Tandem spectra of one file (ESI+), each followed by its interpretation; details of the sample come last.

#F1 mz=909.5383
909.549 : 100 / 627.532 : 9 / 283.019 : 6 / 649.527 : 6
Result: Probably PI 38:4, C47H83O13P, as [M+Na]+. This ion alone may not settle the call. Confidence 0.76. It comes off at 6.0 min.
Fragment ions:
  909.549 C47H83NaO13P+ (precursor)
  283.019 C6H13NaO9P+

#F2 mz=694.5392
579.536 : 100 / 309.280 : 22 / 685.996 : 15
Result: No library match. Formula candidates: C44H72NO5+ 0.20. It comes off at 6.5 min.

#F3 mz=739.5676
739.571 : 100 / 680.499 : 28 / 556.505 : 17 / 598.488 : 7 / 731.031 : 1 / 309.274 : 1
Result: C40H81N2NaO6P+; most likely C40H81N2O6P as [M+Na]+. No structure assigned. Class: Sphingolipids. Confidence 0.88. It comes off at 6.1 min.
Fragment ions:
  739.571 C40H81N2NaO6P+ (precursor)
  680.499 C37H72NNaO6P+ (loss of C3H9N)
  556.505 C35H67NNaO2+ (loss of C5H14NO4P)

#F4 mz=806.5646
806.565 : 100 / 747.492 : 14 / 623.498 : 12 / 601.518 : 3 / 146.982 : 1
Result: C44H82NNaO8P+; most likely C44H82NO8P as [M+Na]+. No structure assigned. Class: Glycerophospholipids. Confidence 0.78. It comes off at 6.3 min.
Fragment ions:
  806.565 C44H82NNaO8P+ (precursor)
  747.492 C41H73NaO8P+ (loss of C3H9N)
  146.982 C2H5NaO4P+

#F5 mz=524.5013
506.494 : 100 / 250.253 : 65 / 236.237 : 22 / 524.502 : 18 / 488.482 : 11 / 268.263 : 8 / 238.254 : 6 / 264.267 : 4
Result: Tentatively the lipid Cer 33:1;O2 (C33H65NO3, [M+H]+). Confidence 0.52. It comes off at 6.5 min.
Fragment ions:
  524.502 C33H66NO3+ (precursor)
  506.494 C33H64NO2+ (loss of H2O)
  488.482 C33H62NO+ (loss of 2 H2O)
  268.263 C17H34NO+
  264.267 C18H34N+
  250.253 C17H32N+
  236.237 C16H30N+

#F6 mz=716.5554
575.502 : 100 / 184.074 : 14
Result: Probably PC O-32:2, C40H78NO7P, as [M+H]+. Confidence 0.77. It comes off at 6.3 min.
Fragment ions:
  575.502 C37H67O4+ (loss of C3H12NO3P)
  184.074 C5H15NO4P+

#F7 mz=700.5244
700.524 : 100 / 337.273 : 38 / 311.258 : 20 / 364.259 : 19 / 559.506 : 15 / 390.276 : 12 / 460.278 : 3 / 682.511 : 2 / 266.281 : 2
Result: Tentatively the lipid PE O-34:3 (C39H74NO7P, [M+H]+). Confidence 0.55. It comes off at 6.6 min.
Fragment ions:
  700.524 C39H75NO7P+ (precursor)
  559.506 C37H67O3+ (loss of C2H8NO4P)
  390.276 C20H41NO4P+
  364.259 C18H39NO4P+
  337.273 C21H37O3+
  311.258 C19H35O3+

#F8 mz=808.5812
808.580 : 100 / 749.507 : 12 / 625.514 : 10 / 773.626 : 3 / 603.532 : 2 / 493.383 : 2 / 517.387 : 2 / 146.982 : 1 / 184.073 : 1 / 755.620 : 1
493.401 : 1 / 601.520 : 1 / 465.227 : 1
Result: Tentative composition C44H84NNaO8P+. Class: Glycerophospholipids. Confidence 0.64. It comes off at 6.8 min.
Fragment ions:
  808.580 C44H84NNaO8P+ (precursor)
  749.507 C41H75NaO8P+ (loss of C3H9N)
  493.383 C30H54O3P+
  146.982 C2H5NaO4P+

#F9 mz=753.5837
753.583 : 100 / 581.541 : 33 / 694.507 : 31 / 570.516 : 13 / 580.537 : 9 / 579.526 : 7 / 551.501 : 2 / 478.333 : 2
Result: C41H83N2NaO6P+; most likely C41H83N2O6P as [M+Na]+. No structure assigned. Class: Sphingolipids. Confidence 0.79. It comes off at 6.5 min.

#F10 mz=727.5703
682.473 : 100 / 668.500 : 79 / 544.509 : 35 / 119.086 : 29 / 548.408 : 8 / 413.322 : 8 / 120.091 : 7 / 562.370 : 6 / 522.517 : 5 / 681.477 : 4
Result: Composition C39H81N2NaO6P+; not identified further. Class: Sphingolipids. Confidence 0.91. It comes off at 6.0 min.
Fragment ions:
  668.500 C36H72NNaO6P+ (loss of C3H9N)
  119.086 C9H11+

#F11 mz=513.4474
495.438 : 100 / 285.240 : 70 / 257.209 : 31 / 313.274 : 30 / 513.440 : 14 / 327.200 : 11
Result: Tentative composition C31H61O5+. It comes off at 6.7 min.
Fragment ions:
  495.438 C31H59O4+ (loss of H2O)
  313.274 C19H37O3+

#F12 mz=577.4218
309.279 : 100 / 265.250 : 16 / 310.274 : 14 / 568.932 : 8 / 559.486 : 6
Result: Tentative composition C33H62KO5+. It comes off at 6.9 min.
Fragment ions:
  309.279 C20H37O2+

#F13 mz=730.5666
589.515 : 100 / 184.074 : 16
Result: C41H81NO7P+; most likely C41H80NO7P as [M+H]+. No structure assigned. Class: Glycerophospholipids. This scan alone may not settle the call. Confidence 0.82. It comes off at 6.5 min.
Fragment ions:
  589.515 C38H69O4+ (loss of C3H12NO3P)
  184.074 C5H15NO4P+

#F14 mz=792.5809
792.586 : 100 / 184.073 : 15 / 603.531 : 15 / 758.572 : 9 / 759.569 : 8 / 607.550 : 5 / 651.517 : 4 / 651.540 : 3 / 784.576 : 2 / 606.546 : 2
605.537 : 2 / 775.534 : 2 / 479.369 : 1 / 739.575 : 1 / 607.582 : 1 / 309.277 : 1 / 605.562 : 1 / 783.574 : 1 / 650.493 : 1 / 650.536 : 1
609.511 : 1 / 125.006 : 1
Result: C46H83NO7P+; most likely C46H82NO7P as [M+H]+. No structure assigned. Class: Glycerophospholipids. Confidence 0.72. It comes off at 6.2 min.
Fragment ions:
  792.586 C46H83NO7P+ (precursor)
  650.493 C38H69NO5P+ (loss of C8H14O2)
  607.582 C43H75O+ (loss of C3H8NO6P)
  606.546 C38H72NO4+ (loss of C8H11O3P)
  603.531 C39H71O4+ (loss of C7H12NO3P)
  309.277 C20H37O2+
  184.073 C5H15NO4P+

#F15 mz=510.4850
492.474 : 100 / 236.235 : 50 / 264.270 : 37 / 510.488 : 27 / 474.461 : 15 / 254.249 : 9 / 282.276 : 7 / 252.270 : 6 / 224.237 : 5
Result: Tentatively the lipid Cer 32:1;O2 (C32H63NO3, [M+H]+). Confidence 0.65. It comes off at 6.2 min.
Fragment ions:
  510.488 C32H64NO3+ (precursor)
  492.474 C32H62NO2+ (loss of H2O)
  264.270 C18H34N+
  254.249 C16H32NO+
  252.270 C17H34N+
  224.237 C15H30N+

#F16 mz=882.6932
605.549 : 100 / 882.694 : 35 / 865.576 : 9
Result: Tentative composition C51H97NO8P+. Confidence 0.56. It comes off at 6.4 min.
Fragment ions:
  882.694 C51H97NO8P+ (precursor)
  605.549 C39H73O4+

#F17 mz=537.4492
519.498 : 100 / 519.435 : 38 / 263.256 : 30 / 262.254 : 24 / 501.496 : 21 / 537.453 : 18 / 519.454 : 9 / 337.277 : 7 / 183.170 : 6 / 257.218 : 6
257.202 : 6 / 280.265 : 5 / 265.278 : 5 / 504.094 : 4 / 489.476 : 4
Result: Tentative composition C33H61O5+. This scan alone may not settle the call. Some main peaks are unassigned, so the spectrum may be mixed. It comes off at 6.4 min.

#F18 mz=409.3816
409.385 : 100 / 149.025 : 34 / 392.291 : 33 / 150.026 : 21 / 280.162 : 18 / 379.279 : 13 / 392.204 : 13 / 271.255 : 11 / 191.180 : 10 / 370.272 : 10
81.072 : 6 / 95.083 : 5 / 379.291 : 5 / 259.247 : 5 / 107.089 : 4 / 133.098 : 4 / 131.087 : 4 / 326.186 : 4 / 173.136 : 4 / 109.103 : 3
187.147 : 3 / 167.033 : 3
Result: Tentative composition C30H49+. The call may need more than this one scan. Some main peaks are unassigned, so the spectrum may be mixed. It comes off at 6.1 min.

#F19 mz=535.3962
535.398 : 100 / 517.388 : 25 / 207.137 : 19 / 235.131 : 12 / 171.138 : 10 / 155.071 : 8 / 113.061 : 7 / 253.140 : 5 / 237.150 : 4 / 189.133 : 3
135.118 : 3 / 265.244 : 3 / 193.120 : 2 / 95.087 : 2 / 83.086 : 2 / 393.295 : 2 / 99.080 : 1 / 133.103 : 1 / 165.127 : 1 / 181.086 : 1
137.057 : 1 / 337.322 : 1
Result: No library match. Formula: undetermined. Neutral losses: H2O to 517.388. Low-mass fragments fit 155.071 C8H11O3+, 83.086 C6H11+. It comes off at 6.5 min.

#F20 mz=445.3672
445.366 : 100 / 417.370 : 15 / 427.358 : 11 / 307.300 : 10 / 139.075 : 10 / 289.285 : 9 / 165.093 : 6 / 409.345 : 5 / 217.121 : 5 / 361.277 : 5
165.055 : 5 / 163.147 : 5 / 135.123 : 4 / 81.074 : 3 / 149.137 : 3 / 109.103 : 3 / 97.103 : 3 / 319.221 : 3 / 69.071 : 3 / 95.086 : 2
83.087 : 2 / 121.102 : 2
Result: Tentative composition C29H49O3+. This scan alone may not settle the call. It comes off at 6.7 min.

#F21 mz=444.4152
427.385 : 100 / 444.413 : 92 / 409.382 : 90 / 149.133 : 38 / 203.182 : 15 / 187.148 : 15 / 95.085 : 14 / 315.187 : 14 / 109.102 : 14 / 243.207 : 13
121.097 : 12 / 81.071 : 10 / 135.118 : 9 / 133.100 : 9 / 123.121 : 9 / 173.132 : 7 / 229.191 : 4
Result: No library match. Formula: undetermined. Low-mass fragments fit 173.132 C13H17+, 149.133 C11H17+, 135.118 C10H15+, 121.097 C4H13N2O2+, 95.085 C7H11+. It comes off at 6.2 min.

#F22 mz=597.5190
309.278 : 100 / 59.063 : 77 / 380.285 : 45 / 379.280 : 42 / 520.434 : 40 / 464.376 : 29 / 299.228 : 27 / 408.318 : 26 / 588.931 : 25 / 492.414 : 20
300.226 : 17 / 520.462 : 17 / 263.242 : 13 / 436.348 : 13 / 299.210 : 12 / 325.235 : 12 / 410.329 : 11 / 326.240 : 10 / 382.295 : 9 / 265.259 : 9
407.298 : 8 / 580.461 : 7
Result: Composition C35H69N2O5+; not identified further. This ion alone may not settle the call. It comes off at 6.8 min.

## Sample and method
Sample metadata: run type: pooled QC; method: positive ion mode
Study: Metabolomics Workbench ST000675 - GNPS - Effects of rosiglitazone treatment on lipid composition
